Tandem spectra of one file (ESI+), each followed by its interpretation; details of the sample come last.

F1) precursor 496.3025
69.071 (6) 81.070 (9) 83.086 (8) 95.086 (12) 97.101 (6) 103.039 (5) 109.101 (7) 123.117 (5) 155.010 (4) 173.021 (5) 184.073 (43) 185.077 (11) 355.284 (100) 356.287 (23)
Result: Fragments with one fitting formula: 123.117 C9H15+, 109.101 C8H13+, 97.101 C7H13+, 95.086 C7H11+, 83.086 C6H11+, 81.070 C6H9+, 69.071 C5H9+. No confident formula. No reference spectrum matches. tR 14.7 min.

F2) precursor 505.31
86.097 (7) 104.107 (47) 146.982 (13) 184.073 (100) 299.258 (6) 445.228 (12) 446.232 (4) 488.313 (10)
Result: Fragments with one fitting formula: 104.107 C5H14NO+, 86.097 C5H12N+. No confident formula. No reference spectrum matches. tR 14.7 min.

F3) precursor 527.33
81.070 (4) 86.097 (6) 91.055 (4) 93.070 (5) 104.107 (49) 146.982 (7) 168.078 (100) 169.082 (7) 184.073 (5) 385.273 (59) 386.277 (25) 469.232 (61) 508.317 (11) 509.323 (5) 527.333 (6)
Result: Fragments with one fitting formula: 104.107 C5H14NO+, 93.070 C7H9+, 86.097 C5H12N+. No confident formula. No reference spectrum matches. tR 14.7 min.

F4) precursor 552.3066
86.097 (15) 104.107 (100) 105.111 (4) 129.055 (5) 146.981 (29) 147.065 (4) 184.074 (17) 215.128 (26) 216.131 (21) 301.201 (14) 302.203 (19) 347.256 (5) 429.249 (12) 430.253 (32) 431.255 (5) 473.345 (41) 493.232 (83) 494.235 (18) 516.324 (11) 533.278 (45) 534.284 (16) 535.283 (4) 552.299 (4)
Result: Fragments with one fitting formula: 104.107 C5H14NO+, 86.097 C5H12N+. No confident formula. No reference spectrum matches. tR 14.7 min.

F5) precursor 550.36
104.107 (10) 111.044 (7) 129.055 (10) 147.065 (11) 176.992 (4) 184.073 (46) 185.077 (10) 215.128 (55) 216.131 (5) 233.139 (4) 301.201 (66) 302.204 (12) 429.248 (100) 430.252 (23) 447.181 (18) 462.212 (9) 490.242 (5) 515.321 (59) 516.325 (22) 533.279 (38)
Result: Fragments with one fitting formula: 129.055 C6H9O3+, 111.044 C6H7O2+, 104.107 C5H14NO+. No confident formula. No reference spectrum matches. tR 14.7 min.

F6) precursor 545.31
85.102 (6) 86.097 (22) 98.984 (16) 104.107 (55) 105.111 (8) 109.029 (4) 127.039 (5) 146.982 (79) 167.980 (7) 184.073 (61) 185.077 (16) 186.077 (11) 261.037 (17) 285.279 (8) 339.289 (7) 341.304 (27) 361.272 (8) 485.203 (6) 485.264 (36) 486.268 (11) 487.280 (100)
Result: Fragments with one fitting formula: 127.039 C6H7O3+, 104.107 C5H14NO+, 86.097 C5H12N+, 85.102 C6H13+. No confident formula. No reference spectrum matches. tR 14.8 min.

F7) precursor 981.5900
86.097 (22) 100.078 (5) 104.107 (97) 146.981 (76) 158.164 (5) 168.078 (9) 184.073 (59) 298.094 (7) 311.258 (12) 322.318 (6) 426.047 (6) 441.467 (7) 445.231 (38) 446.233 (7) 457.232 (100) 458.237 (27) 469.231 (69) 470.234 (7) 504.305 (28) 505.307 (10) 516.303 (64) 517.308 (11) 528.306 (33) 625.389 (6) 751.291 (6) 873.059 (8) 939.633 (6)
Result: Fragments with one fitting formula: 104.107 C5H14NO+, 86.097 C5H12N+. No confident formula. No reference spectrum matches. tR 14.8 min.

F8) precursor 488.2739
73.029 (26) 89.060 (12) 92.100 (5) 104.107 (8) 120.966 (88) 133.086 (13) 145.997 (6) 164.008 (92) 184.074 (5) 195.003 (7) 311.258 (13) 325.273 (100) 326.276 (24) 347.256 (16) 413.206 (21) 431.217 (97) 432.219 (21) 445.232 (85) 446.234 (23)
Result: Fragments with one fitting formula: 104.107 C5H14NO+, 89.060 C4H9O2+, 73.029 C3H5O2+. No confident formula. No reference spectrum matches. tR 14.8 min.

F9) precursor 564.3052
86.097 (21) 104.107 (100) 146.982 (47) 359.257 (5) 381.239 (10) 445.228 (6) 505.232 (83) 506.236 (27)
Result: Fragments with one fitting formula: 104.107 C5H14NO+, 86.097 C5H12N+. No confident formula. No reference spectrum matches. tR 14.9 min.

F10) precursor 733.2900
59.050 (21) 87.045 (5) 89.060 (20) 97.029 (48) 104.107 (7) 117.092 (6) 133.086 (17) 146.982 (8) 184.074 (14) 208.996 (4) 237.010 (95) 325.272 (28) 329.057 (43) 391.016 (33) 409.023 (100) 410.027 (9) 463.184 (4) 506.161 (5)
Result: Fragments with one fitting formula: 117.092 C6H13O2+, 104.107 C5H14NO+, 97.029 C5H5O2+, 89.060 C4H9O2+, 59.050 C3H7O+. No confident formula. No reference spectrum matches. tR 14.9 min.

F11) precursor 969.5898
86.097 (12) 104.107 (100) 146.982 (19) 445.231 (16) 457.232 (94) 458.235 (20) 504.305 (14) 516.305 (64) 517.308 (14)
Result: Fragments with one fitting formula: 104.107 C5H14NO+, 86.097 C5H12N+. No confident formula. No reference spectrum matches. tR 14.9 min.

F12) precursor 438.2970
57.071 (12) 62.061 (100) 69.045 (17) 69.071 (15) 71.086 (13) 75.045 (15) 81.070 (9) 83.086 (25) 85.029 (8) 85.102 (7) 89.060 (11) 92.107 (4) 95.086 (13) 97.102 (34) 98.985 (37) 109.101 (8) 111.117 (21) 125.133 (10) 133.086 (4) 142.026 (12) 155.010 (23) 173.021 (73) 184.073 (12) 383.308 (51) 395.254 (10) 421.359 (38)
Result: Fragments with one fitting formula: 125.133 C9H17+, 111.117 C8H15+, 109.101 C8H13+, 97.102 C7H13+, 95.086 C7H11+, 89.060 C4H9O2+, 85.102 C6H13+, 85.029 C4H5O2+, 83.086 C6H11+, 81.070 C6H9+, 75.045 C3H7O2+, 71.086 C5H11+, 69.071 C5H9+, 69.045 C3H5N2+, 62.061 C2H8NO+, 57.071 C4H9+. No confident formula. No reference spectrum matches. tR 15.0 min.

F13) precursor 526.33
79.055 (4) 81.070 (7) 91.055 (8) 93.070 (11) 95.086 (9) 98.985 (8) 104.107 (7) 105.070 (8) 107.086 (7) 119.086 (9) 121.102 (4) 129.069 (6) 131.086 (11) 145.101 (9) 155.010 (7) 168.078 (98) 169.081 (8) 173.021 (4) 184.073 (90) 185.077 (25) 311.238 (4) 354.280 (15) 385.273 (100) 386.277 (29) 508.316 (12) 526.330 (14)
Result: Fragments with one fitting formula: 145.101 C11H13+, 131.086 C10H11+, 119.086 C9H11+, 107.086 C8H11+, 105.070 C8H9+, 104.107 C5H14NO+, 95.086 C7H11+, 93.070 C7H9+, 91.055 C7H7+, 81.070 C6H9+. No confident formula. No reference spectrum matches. tR 15.0 min.

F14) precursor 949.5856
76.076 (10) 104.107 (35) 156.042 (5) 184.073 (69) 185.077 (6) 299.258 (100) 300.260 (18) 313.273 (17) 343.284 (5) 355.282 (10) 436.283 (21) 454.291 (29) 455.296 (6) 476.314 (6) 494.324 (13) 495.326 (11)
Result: Fragments with one fitting formula: 104.107 C5H14NO+, 76.076 C3H10NO+. No confident formula. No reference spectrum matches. tR 15.0 min.

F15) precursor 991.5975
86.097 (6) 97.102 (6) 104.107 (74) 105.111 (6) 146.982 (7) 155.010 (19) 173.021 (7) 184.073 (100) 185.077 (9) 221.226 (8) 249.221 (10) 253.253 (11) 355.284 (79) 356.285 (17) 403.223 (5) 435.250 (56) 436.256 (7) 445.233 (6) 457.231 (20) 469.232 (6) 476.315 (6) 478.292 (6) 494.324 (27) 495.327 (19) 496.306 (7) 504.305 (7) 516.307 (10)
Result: Fragments with one fitting formula: 104.107 C5H14NO+, 97.102 C7H13+, 86.097 C5H12N+. No confident formula. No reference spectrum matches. tR 15.0 min.

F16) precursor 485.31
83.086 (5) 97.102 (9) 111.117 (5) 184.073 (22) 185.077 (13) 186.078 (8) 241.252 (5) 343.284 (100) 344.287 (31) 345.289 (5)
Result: Fragments with one fitting formula: 111.117 C8H15+, 97.102 C7H13+, 83.086 C6H11+. No confident formula. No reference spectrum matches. tR 15.0 min.

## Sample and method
Organism or sample type: Theonella swinhoei
MS platform: Q Exactive
Preparation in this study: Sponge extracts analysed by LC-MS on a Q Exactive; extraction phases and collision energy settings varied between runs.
Sample metadata: material: sponge tissue
Dataset: Theonella swinhoei (white chemotype)
